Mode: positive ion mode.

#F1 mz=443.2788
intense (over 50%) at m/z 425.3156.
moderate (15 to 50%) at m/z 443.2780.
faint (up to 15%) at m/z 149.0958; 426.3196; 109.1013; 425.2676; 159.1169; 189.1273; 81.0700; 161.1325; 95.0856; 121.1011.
Composition C27H39O5+; not identified further. Some main peaks are unassigned, so the spectrum may be mixed. Retention time: 5.5 min.

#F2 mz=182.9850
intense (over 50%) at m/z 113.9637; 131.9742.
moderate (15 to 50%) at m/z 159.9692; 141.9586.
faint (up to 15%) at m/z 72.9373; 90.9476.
Likely inorganic or metal-containing ion. Retention time: 5.4 min.

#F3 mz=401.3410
intense (over 50%) at m/z 401.3427 [C27H45O2+ precursor]; 165.0910 [C10H13O2+]; 383.3341; 159.1169 [C12H15+].
moderate (15 to 50%) at m/z 95.0854 [C7H11+]; 107.0857 [C8H11+]; 109.1013 [C8H13+]; 81.0700 [C6H9+]; 161.1322 [C12H17+]; 145.1011 [C11H13+]; 147.1171 [C11H15+]; 133.1011 [C10H13+]; 289.2518 [C20H33O+ (C7H12O lost)]; 121.1010 [C9H13+]; 69.0703 [C5H9+]; 275.2365 [C19H31O+ (C8H14O lost)]; 173.1326 [C13H17+]; 119.0855 [C9H11+]; 149.0960 [C10H13O+]; 93.0698 [C7H9+]; 187.1483 [C14H19+]; 123.1165 [C9H15+]; 105.0698 [C8H9+]; 67.0546 [C5H7+]; 135.1168 [C10H15+]; 149.1324 [C11H17+]; 215.1795 [C16H23+ (C11H22O2 lost)]; 255.2098 [C19H27+ (C8H18O2 lost)].
[M+H-2H2O]+ of C27H48O4; probably 5beta-cholestane-3alpha,7alpha,12alpha,26-tetrol, CC(CO)CCCC(C)C1CCC2C3C(O)CC4CC(O)CCC4(C)C3CC(O)C12C or a near isomer. Likely class: Steroids and steroid derivatives. Retention time: 5.4 min.
Possible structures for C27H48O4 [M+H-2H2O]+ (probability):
  5beta-cholestane-3alpha,7alpha,12alpha,26-tetrol, CC(CO)CCCC(C)C1CCC2C3C(O)CC4CC(O)CCC4(C)C3CC(O)C12C, p=12%
  something else, p=88%

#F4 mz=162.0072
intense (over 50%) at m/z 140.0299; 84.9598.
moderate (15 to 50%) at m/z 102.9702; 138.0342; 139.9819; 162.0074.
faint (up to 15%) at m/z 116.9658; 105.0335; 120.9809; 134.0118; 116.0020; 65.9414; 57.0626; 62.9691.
Likely inorganic or metal-containing ion. Retention time: 5.5 min.

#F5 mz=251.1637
intense (over 50%) at m/z 251.1638 [C15H23O3+ precursor]; 195.1014 [C11H15O3+ (C4H8 lost)].
moderate (15 to 50%) at m/z 57.0704 [C4H9+ (C11H14O3 lost)].
faint (up to 15%) at m/z 95.0853 [C7H11+ (C8H12O3 lost)]; 139.0396 [C7H7O3+ (C8H16 lost)]; 109.1009 [C8H13+ (C7H10O3 lost)]; 233.0962; 163.1153; 145.8543; 187.1980; 185.9476; 63.9131.
Tentatively 3,5-Di-Tert-Butyl-4-Hydroxybenzoic Acid, CC(C)(C)c1cc(C(=O)O)cc(C(C)(C)C)c1O (C15H22O3, [M+H]+). Retention time: 5.6 min.
Possible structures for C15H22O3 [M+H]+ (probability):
  3,5-Di-Tert-Butyl-4-Hydroxybenzoic Acid, CC(C)(C)c1cc(C(=O)O)cc(C(C)(C)C)c1O, p=69%
  something else, p=31%

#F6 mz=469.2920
intense (over 50%) at m/z 469.2908 [C27H42NaO5+ precursor].
faint (up to 15%) at m/z 95.0856 [C7H11+]; 109.1014 [C8H13+]; 81.0701 [C6H9+]; 121.1017 [C9H13+]; 355.2646; 451.2820 [C27H40NaO4+ (H2O lost)]; 284.1378 [C16H21NaO3+•]; 159.1163 [C12H15+]; 51.0364.
Best ion formula, uncertain: C27H42NaO5+. Retention time: 5.5 min.

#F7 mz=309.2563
intense (over 50%) at m/z 309.2570 [C23H33+ precursor].
moderate (15 to 50%) at m/z 145.1012 [C11H13+ (C12H20 lost)].
faint (up to 15%) at m/z 149.1326 [C11H17+ (C12H16 lost)]; 215.1796 [C16H23+ (C7H10 lost)]; 199.1482 [C15H19+ (C8H14 lost)]; 201.1636 [C15H21+ (C8H12 lost)]; 213.1632 [C16H21+ (C7H12 lost)]; 227.1799 [C17H23+ (C6H10 lost)]; 107.0854 [C8H11+]; 147.1166 [C11H15+ (C12H18 lost)]; 161.1325 [C12H17+ (C11H16 lost)]; 95.0855 [C7H11+]; 159.1169 [C12H15+ (C11H18 lost)]; 81.0701 [C6H9+]; 109.1011 [C8H13+]; 93.0698 [C7H9+]; 121.1010 [C9H13+ (C14H20 lost)]; 187.1477 [C14H19+ (C9H14 lost)]; 119.0855 [C9H11+ (C14H22 lost)]; 133.1012 [C10H13+ (C13H20 lost)].
Best ion formula, uncertain: C23H33+. This ion alone may not settle the call. Retention time: 5.4 min.

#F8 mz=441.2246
intense (over 50%) at m/z 441.2222 [C24H34NaO6+ precursor]; 149.0961 [C10H13O+].
faint (up to 15%) at m/z 109.1012 [C8H13+]; 81.0699 [C6H9+]; 423.3268; 165.0912 [C10H13O2+]; 95.0858 [C7H11+]; 121.1012 [C9H13+]; 123.1169 [C9H15+]; 107.0858 [C8H11+]; 189.1273 [C13H17O+]; 93.0699 [C7H9+]; 133.1012 [C10H13+]; 161.1328 [C12H17+].
Ion C24H34NaO6+, likely [M+Na]+ of C24H34O6; structure open. Retention time: 5.4 min.

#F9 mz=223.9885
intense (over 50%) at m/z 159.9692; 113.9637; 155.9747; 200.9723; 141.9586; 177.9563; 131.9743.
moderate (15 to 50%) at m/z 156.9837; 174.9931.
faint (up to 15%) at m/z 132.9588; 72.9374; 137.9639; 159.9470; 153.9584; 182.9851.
Likely inorganic or metal-containing ion. Retention time: 5.6 min.

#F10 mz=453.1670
intense (over 50%) at m/z 453.1679 [C24H30KO6+ precursor].
faint (up to 15%) at m/z 95.0855 [C7H11+]; 81.0700 [C6H9+]; 215.1800 [C16H23+]; 413.2680; 109.1009 [C8H13+]; 149.0958 [C10H13O+]; 225.1716; 444.7958; 110.1492; 83.0856 [C6H11+]; 189.0847; 203.9444; 100.9638 [CH2KO3+]; 58.9164.
Best ion formula, uncertain: C24H30KO6+. This scan alone may not settle the call. Retention time: 5.5 min.

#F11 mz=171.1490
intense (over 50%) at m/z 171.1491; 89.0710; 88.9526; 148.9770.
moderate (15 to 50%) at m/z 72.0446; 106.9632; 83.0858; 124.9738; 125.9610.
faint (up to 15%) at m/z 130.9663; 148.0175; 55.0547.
Ion C9H19N2O+, likely [M+H]+ of C9H18N2O; structure open. Retention time: 5.4 min.

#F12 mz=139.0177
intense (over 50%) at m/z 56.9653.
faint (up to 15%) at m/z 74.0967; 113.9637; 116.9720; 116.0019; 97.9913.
Likely inorganic or metal-containing ion. Retention time: 5.4 min.

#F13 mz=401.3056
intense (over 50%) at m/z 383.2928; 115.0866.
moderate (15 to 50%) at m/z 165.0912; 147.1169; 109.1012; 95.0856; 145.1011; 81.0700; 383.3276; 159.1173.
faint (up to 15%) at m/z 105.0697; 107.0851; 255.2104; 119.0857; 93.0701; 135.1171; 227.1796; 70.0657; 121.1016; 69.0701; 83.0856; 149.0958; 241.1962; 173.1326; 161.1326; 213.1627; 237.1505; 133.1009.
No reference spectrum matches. No confident formula. Small ions: 173.1326 C13H17+, 165.0912 C10H13O2+, 161.1326 C12H17+, 159.1173 C12H15+, 147.1169 C11H15+, 145.1011 C11H13+, 135.1171 C10H15+, 133.1009 C10H13+, 121.1016 C9H13+, 119.0857 C9H11+, 115.0866 C5H11N2O+, 109.1012 C8H13+, 107.0851 C8H11+, 105.0697 C8H9+, 95.0856 C7H11+, 93.0701 C7H9+, 83.0856 C6H11+, 81.0700 C6H9+, 70.0657 C4H8N+, 69.0701 C5H9+. Retention time: 5.6 min.

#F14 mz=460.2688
intense (over 50%) at m/z 119.0855 [C9H11+].
moderate (15 to 50%) at m/z 135.0804 [C9H11O+].
faint (up to 15%) at m/z 149.0963 [C10H13O+]; 107.0855 [C8H11+]; 120.0888; 415.2115 [C24H31O6+ (C2H7N lost)].
Best ion formula, uncertain: C26H38NO6+. This scan alone may not settle the call. Retention time: 5.5 min.

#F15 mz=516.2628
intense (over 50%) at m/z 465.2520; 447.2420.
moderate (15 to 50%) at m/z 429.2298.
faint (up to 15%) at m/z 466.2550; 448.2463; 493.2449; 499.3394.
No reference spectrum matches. Tentative formulas, best first: C25H42NO8S+ (score 0.43, explains 70%). Retention time: 5.4 min.

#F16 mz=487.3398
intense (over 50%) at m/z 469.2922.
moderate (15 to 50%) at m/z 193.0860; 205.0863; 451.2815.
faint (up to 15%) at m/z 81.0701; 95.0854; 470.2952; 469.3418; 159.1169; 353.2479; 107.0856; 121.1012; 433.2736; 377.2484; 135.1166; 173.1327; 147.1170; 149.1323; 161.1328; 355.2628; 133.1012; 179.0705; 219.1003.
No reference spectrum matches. No confident formula. Small ions: 173.1327 C13H17+, 161.1328 C12H17+, 159.1169 C12H15+, 149.1323 C11H17+, 147.1170 C11H15+, 135.1166 C10H15+, 133.1012 C10H13+, 121.1012 C9H13+, 107.0856 C8H11+, 95.0854 C7H11+, 81.0701 C6H9+. Retention time: 5.5 min.

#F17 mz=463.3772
intense (over 50%) at m/z 149.0962 [C10H13O+]; 189.1275 [C13H17O+].
moderate (15 to 50%) at m/z 411.2897; 95.0857 [C7H11+]; 81.0700 [C6H9+]; 109.1012 [C8H13+].
faint (up to 15%) at m/z 135.1170 [C10H15+]; 121.1011 [C9H13+]; 107.0856 [C8H11+]; 175.1114 [C12H15O+]; 119.0856 [C9H11+]; 99.0807 [C6H11O+]; 203.1435 [C14H19O+]; 149.1325 [C11H17+]; 151.0754 [C9H11O2+]; 93.0696 [C7H9+]; 245.0907; 123.1161 [C9H15+]; 145.1005 [C11H13+]; 150.0992; 381.2773; 79.0543 [C6H7+].
Ion C29H51O4+, likely [M+H]+ of C29H50O4; structure open. Retention time: 5.5 min.

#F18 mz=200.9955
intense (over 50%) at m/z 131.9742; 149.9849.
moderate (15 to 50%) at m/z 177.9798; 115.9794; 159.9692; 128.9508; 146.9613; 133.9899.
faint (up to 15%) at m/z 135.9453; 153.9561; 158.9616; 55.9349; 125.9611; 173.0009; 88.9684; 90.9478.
Likely inorganic or metal-containing ion. Retention time: 5.5 min.

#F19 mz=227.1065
intense (over 50%) at m/z 227.1069 [C15H15O2+ precursor].
moderate (15 to 50%) at m/z 162.0074; 84.9598; 117.0698 [C9H9+ (C6H6O2 lost)]; 149.0600 [C9H9O2+ (C6H6 lost)]; 91.0543 [C7H7+ (C8H8O2 lost)].
faint (up to 15%) at m/z 121.0646 [C8H9O+ (C7H6O lost)]; 143.9967; 163.9400; 156.0619; 129.0697 [C10H9+ (C5H6O2 lost)]; 102.9702; 167.0855 [C13H11+ (C2H4O2 lost)]; 212.0833 [C14H12O2+•]; 143.0858 [C11H11+ (C4H4O2 lost)]; 194.0725 [C14H10O+•]; 150.0622; 135.0439 [C8H7O2+ (C7H8 lost)]; 120.9810; 105.0700 [C8H9+ (C7H6O2 lost)]; 180.0181; 163.0025; 131.0856 [C10H11+ (C5H4O2 lost)]; 161.9694; 195.0802 [C14H11O+ (CH4O lost)]; 119.9752; 141.0697 [C11H9+ (C4H6O2 lost)]; 115.0543 [C9H7+ (C6H8O2 lost)].
Composition C15H15O2+; not identified further. Retention time: 5.5 min.

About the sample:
Organism: Rattus norvegicus
MS platform: maXis
Method: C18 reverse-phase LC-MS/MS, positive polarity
Material: feces
Dataset: MJ2.1 Metaboloties - C18-LC-MS/MS - Positive polarity
